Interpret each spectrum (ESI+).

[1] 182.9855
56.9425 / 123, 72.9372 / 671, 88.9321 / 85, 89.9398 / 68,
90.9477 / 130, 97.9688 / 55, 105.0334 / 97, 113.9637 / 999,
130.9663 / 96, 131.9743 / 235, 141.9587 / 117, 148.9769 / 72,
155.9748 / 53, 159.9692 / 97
Likely inorganic or metal-containing ion. RT 18.7 min.

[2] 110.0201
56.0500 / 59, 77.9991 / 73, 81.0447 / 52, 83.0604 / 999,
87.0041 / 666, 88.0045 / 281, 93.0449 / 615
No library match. Formula: undetermined. RT 18.5 min.

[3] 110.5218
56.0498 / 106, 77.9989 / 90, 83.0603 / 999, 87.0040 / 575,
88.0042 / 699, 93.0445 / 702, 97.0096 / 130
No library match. Formula: undetermined. RT 18.6 min.

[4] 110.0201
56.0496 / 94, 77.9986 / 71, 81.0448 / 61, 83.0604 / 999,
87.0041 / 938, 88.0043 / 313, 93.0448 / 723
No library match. Formula: undetermined. RT 18.6 min.

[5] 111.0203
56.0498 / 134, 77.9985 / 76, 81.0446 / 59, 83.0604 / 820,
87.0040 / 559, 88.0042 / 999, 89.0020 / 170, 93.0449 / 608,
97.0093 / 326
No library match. Formula: undetermined. RT 18.5 min.

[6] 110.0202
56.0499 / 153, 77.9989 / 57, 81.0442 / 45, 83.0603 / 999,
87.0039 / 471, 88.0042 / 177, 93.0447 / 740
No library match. Formula: undetermined. RT 18.4 min.

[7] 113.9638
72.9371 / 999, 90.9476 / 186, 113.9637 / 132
Reads as iron adduct ion (FeC2H4NO+). This scan alone may not settle the call. RT 18.0 min.

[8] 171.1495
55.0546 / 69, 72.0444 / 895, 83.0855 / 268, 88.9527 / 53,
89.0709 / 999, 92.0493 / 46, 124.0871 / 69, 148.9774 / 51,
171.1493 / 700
Likely formula C9H18N2O ([M+H]+, ion C9H19N2O+). RT 18.4 min.
Fragment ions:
- 55.0546 C4H7+
- 72.0444 C3H6NO+ loss of C6H13N
- 83.0855 C6H11+ loss of C3H8N2O
- 89.0709 C3H9N2O+ loss of C6H10
- 92.0493 C6H6N+ loss of C3H13NO
- 171.1493 C9H19N2O+ (precursor)
Structure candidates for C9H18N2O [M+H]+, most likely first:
- 3-Cyclohexyl-1,1-dimethylurea, CN(C)C(=O)NC1CCCCC1: 0.28
- something else: 0.72

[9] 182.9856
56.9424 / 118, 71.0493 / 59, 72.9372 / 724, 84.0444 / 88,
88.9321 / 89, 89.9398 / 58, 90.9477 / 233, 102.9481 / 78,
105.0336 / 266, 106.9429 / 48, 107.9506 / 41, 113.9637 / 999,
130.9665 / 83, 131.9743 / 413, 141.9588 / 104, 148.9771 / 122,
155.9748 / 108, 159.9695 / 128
Likely inorganic or metal-containing ion. RT 18.3 min.

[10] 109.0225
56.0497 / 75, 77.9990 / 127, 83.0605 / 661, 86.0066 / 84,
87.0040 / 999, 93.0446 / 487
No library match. Formula: undetermined. RT 18.6 min.

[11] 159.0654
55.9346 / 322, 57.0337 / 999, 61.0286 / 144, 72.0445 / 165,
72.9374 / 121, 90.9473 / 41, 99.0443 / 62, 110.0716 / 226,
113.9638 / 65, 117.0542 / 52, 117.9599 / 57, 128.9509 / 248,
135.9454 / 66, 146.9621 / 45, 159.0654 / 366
Ion formula probably C7H11O4+. This spectrum alone may not be enough to confirm it. RT 18.7 min.
Fragment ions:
- 57.0337 C3H5O+
- 61.0286 C2H5O2+ loss of C5H6O2
- 99.0443 C5H7O2+ loss of C2H4O2
- 117.0542 C5H9O3+ loss of C2H2O
- 159.0654 C7H11O4+ (precursor)
Structure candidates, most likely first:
- Glyceryl diacetate, CC(=O)OCC(CO)OC(C)=O as [M+H-H2O]+: 0.30
- (3-acetyloxy-2-hydroxypropyl) acetate, CC(=O)OCC(O)COC(C)=O as [M+H-H2O]+: 0.14
- 2-acetyloxyprop-1-enyl acetate, CC(=O)OC=C(C)OC(C)=O as [M+H]+: 0.04
- something else: 0.52

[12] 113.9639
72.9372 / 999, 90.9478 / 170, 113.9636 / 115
Likely inorganic or metal-containing ion. RT 18.3 min.

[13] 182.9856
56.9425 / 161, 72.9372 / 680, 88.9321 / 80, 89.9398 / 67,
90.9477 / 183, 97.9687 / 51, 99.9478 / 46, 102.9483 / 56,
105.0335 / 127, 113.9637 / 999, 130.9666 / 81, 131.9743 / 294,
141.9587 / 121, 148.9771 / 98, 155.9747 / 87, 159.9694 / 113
Likely inorganic or metal-containing ion. RT 18.5 min.

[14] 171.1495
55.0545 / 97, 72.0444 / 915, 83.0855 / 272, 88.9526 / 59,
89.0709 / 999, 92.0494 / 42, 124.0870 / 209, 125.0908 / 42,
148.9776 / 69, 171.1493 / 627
Likely formula C9H18N2O ([M+H]+, ion C9H19N2O+). RT 18.5 min.
Fragment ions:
- 55.0545 C4H7+
- 72.0444 C3H6NO+ loss of C6H13N
- 83.0855 C6H11+ loss of C3H8N2O
- 89.0709 C3H9N2O+ loss of C6H10
- 92.0494 C6H6N+ loss of C3H13NO
- 171.1493 C9H19N2O+ (precursor)
Structure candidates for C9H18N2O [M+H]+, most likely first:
- 3-Cyclohexyl-1,1-dimethylurea, CN(C)C(=O)NC1CCCCC1: 0.27
- something else: 0.73

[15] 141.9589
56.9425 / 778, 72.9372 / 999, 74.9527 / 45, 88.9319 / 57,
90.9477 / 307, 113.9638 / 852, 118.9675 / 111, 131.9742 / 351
Likely inorganic or metal-containing ion. RT 18.5 min.

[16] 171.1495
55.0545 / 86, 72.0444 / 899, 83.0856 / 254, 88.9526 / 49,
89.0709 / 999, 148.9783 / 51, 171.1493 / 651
Likely formula C9H18N2O ([M+H]+, ion C9H19N2O+). RT 18.2 min.
Fragment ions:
- 55.0545 C4H7+
- 72.0444 C3H6NO+ loss of C6H13N
- 83.0856 C6H11+ loss of C3H8N2O
- 89.0709 C3H9N2O+ loss of C6H10
- 171.1493 C9H19N2O+ (precursor)
Structure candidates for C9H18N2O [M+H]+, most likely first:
- 3-Cyclohexyl-1,1-dimethylurea, CN(C)C(=O)NC1CCCCC1: 0.28
- something else: 0.72

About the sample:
Species: Mus musculus
Preparation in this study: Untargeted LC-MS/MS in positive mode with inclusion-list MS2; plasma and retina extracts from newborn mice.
Method: positive mode LC-MS/MS
Project: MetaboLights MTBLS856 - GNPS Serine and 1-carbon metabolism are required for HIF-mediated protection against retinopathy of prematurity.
Keywords: GNPS Metabolomics MetaboLights
Repository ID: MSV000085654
